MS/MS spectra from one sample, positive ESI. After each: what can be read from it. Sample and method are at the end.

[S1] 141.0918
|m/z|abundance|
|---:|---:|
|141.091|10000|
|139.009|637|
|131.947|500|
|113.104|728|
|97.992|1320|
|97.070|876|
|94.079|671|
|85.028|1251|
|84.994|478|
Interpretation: The ion is C8H13O2+. This scan alone may not settle the call. It comes off at 2.9 min.

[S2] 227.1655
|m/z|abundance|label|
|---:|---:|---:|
|227.166|10000|C13H23O3+ (precursor)|
|210.158|1691||
|209.151|7998|C13H21O2+|
|191.140|2441||
|169.123|2257|C10H17O2+|
|151.110|1958||
|127.112|7544|C8H15O+|
|127.084|941||
|109.102|2639|C8H13+|
|99.045|1621|C5H7O2+|
Interpretation: Best ion formula, uncertain: C13H23O3+. Confidence 0.63. It comes off at 2.9 min.

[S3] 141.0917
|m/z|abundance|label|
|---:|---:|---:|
|141.092|10000|C8H13O2+ (precursor)|
|123.083|788||
|101.098|553||
|97.066|600|C6H9O+|
|85.030|1895|C4H5O2+|
Interpretation: Likely formula C8H12O2 ([M+H]+, ion C8H13O2+). Confidence 0.81. It comes off at 2.9 min.
Ranked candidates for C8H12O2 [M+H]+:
  3-hydroxy-2-methyl-1-(2-methylcyclopropyl)prop-2-en-1-one, CC(=CO)C(=O)C1CC1C (0.15)
  2,3,6-trimethyl-2,3-dihydropyran-4-one, CC1=CC(=O)C(C)C(C)O1 (0.06)
  2-ethyl-3,4-dihydro-2H-pyran-5-carbaldehyde, CCC1CCC(C=O)=CO1 (0.04)
  something else (0.75)

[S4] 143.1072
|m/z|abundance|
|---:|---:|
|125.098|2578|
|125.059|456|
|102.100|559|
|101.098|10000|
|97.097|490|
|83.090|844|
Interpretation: Formula candidates: C8H15O2+ (61% of fragment height). Top candidate: [M+H]+ of C8H14O2. If C8H15O2+: assigned ions: 125.098 C8H13O+, 101.098 C6H13O+. Losses from the precursor: H2O to 125.098, C2H2O to 101.098. It comes off at 2.9 min.

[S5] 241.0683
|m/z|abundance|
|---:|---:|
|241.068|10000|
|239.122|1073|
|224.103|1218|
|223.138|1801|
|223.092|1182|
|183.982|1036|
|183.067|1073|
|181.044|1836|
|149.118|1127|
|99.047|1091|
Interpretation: Best ion formula, uncertain: C9H14NaO6+. This scan alone may not settle the call. It comes off at 2.9 min.

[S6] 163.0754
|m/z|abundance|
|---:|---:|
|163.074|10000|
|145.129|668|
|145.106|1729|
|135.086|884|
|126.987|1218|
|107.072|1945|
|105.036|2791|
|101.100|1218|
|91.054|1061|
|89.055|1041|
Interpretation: Best ion formula, uncertain: C10H11O2+. This scan alone may not settle the call. It comes off at 2.9 min.

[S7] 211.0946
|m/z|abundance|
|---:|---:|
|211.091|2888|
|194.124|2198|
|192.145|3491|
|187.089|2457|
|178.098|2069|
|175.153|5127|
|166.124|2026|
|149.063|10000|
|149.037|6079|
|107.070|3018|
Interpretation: The ion is C11H15O4+. This scan alone may not settle the call. Much of the strong signal is not assigned to this ion. It comes off at 2.9 min.

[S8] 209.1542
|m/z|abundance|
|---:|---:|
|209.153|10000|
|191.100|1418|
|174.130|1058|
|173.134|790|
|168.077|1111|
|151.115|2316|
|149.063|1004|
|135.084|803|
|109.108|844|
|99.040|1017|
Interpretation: Best ion formula, uncertain: C13H21O2+. This scan alone may not settle the call. It comes off at 3.0 min.

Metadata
Source given for the study: environmental samples
Mass spectrometer: maXis
Study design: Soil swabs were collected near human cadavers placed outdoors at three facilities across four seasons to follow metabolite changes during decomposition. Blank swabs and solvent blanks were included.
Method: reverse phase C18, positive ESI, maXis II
Setting: semi-arid steppe facility
Material: soil swab near human cadaver
Treatment: cadaver decomposition
Project: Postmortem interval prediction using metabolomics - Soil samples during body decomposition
